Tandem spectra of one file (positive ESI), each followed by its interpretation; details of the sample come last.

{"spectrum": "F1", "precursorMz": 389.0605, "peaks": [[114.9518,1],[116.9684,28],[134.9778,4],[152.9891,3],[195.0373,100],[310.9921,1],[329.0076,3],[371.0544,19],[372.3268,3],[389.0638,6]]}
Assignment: Tentative formulas, best first: C20H16Cl2FN2O+ (89% of fragment height). Retention 432 s.

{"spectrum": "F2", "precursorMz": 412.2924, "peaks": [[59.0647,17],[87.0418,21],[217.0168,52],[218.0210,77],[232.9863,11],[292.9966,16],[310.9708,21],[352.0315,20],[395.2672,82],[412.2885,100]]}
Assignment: Precursor loses NH3 to 395.2672. Tentative formulas, best first: C23H39N3NaO2+ (51% of fragment height). Retention 466 s.

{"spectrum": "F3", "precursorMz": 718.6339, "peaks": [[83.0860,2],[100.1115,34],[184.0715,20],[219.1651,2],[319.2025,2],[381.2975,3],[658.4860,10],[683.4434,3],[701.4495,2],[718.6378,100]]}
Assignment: By mass alone: 100.1115 C6H14N+, 83.0860 C6H11+. Retention 467 s.

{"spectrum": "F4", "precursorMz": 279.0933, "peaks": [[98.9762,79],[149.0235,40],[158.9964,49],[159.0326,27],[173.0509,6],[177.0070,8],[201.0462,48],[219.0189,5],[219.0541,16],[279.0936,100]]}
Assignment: Composition C18H16OP+; not identified further. Some main peaks are unassigned, so the spectrum may be mixed. Retention 487 s.

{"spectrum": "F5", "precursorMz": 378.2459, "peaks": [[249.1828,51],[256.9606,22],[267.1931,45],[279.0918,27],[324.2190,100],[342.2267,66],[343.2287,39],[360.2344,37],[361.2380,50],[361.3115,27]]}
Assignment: Precursor loses 2 H2O to 342.2267. Retention 649 s.

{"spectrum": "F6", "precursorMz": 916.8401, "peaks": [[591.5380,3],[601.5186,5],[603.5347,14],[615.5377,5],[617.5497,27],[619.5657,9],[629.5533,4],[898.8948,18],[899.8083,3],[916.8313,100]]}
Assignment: Ion formula probably C58H110NO6+. Retention 651 s.
Assigned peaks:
591.5380 C38H71O4+
601.5186 C39H69O4+
603.5347 C39H71O4+
615.5377 C40H71O4+
617.5497 C40H73O4+
619.5657 C40H75O4+
629.5533 C41H73O4+
899.8083 C58H107O6+ (loss of NH3)
916.8313 precursor

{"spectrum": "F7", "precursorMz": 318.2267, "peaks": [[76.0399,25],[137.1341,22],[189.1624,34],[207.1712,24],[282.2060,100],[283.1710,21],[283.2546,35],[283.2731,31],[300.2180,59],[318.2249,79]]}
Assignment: Precursor loses H2O to 300.2180, 2 H2O to 282.2060. By mass alone: 76.0399 C2H6NO2+. Retention 667 s.

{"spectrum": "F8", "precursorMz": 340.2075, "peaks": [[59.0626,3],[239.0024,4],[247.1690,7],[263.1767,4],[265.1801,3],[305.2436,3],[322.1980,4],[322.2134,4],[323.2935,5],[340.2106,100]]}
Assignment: Ion formula probably C16H31NNaO5+. This ion alone may not settle the call. Retention 671 s.

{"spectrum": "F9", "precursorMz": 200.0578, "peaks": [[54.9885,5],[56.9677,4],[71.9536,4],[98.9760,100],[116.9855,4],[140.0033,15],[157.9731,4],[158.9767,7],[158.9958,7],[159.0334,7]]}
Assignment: Probably not a sample metabolite as such: calcium adduct ion, CaC7H14NO3+. Estimated probability 0.58. Retention 802 s.

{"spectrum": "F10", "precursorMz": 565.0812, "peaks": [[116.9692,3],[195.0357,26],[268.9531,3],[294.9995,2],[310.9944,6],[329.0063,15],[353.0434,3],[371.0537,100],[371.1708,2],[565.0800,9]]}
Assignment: Tentative formulas, best first: C16H27N2O16P2+ (91% of fragment height). Retention 809 s.

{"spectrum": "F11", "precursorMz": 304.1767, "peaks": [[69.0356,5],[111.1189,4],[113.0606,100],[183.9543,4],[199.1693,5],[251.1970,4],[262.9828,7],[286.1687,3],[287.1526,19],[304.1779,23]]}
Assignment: Precursor loses NH3 to 287.1526. By mass alone: 113.0606 C6H9O2+. Tentative formulas, best first: C14H27ClN3O2+ (52% of fragment height). Retention 836 s.

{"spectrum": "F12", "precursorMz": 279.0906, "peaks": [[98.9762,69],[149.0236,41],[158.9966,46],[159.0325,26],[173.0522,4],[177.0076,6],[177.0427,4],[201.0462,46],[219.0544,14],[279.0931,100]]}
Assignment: Likely metal adduct ion. Estimated probability 0.56. Retention 844 s.

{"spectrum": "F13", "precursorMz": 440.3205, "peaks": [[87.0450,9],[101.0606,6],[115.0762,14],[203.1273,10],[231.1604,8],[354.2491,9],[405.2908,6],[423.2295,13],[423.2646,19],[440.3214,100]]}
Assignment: By mass alone: 115.0762 C6H11O2+, 101.0606 C5H9O2+, 87.0450 C4H7O2+. Retention 1036 s.

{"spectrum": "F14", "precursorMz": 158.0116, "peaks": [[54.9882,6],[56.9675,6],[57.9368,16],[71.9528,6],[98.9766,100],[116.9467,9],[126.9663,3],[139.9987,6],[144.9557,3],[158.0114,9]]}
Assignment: Likely inorganic or metal-containing ion. Estimated probability 0.80. Retention 1194 s.

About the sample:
Sample origin: Homo sapiens
Material: serum
Clinical group: no significant arthralgia, stayed on therapy
Method: positive mode
Time: 3 months
Treatment: aromatase inhibitor therapy
Study: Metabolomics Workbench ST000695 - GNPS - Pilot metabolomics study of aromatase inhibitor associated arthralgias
